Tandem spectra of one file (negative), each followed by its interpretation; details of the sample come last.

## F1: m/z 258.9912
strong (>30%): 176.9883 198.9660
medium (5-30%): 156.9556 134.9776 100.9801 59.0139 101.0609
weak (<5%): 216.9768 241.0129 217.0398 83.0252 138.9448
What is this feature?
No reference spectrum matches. Formula: undetermined.

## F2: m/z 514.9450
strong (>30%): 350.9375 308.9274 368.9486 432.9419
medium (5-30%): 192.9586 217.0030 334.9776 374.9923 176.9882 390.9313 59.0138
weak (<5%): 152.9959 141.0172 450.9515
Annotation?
Reads as inorganic or metal-containing ion. Confidence 0.65.

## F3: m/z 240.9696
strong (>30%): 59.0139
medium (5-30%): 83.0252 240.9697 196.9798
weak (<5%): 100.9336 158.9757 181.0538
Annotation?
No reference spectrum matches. Formula: undetermined.

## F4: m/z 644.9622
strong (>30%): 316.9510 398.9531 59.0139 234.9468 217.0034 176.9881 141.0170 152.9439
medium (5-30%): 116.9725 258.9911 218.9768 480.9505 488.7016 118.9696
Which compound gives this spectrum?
Reads as inorganic or metal-containing ion. Confidence 0.65.

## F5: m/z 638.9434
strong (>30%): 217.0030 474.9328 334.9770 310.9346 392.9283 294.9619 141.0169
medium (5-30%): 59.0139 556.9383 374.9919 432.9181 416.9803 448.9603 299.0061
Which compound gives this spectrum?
Reads as inorganic or metal-containing ion. Confidence 0.65.

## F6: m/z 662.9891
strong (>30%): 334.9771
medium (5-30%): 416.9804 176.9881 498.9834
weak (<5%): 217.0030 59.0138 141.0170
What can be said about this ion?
Reads as inorganic or metal-containing ion. Confidence 0.80.

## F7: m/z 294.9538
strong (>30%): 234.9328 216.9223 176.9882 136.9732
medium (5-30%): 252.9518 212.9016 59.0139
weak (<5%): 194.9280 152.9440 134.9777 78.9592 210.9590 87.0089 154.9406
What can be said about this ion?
Reads as inorganic or metal-containing ion. Confidence 0.65.

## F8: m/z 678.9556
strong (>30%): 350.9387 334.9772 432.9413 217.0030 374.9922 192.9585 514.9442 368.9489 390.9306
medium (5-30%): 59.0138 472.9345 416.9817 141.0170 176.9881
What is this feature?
Reads as inorganic or metal-containing ion. Confidence 0.65.

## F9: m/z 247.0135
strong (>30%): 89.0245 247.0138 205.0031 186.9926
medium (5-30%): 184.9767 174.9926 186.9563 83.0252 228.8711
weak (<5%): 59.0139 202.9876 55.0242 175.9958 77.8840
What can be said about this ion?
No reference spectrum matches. Candidate ion formulas, none certain: C5H13O7P2- (66% of fragment height). Top candidate: [M-H]- of C5H14O7P2. Assuming C5H13O7P2-: main product ions: 205.0031 C3H11O6P2-, 186.9926 C3H9O5P2-, 186.9563 C2H5O6P2-, 184.9767 C3H7O5P2-, 174.9926 C2H9O5P2-, 89.0245 C3H5O3-, 59.0139 C2H3O2-. Losses from the precursor: C2H2O to 205.0031, C2H4O2 to 186.9926.

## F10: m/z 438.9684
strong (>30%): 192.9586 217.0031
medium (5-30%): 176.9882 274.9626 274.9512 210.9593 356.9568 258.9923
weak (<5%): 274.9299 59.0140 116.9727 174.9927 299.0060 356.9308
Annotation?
Reads as inorganic or metal-containing ion. Confidence 0.80.

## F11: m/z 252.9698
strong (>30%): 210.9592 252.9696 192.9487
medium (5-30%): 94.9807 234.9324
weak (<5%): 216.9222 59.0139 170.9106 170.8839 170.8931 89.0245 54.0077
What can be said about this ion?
Reads as inorganic or metal-containing ion. Confidence 0.65.

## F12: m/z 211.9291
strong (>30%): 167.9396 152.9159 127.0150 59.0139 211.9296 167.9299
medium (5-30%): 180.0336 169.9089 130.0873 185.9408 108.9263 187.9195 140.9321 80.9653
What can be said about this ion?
Reads as inorganic or metal-containing ion. Confidence 0.65.

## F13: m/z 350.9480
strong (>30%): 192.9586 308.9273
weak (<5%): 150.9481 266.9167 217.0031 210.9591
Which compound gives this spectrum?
Reads as inorganic or metal-containing ion. Confidence 0.80.

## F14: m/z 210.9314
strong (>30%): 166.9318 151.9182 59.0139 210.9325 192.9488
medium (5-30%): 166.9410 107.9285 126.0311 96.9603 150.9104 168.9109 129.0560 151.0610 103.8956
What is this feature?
Reads as inorganic or metal-containing ion. Confidence 0.65.

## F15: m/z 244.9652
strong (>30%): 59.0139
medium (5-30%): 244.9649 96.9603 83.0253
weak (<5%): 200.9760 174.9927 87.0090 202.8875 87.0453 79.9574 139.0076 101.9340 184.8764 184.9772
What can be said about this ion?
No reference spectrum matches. Formula: undetermined.
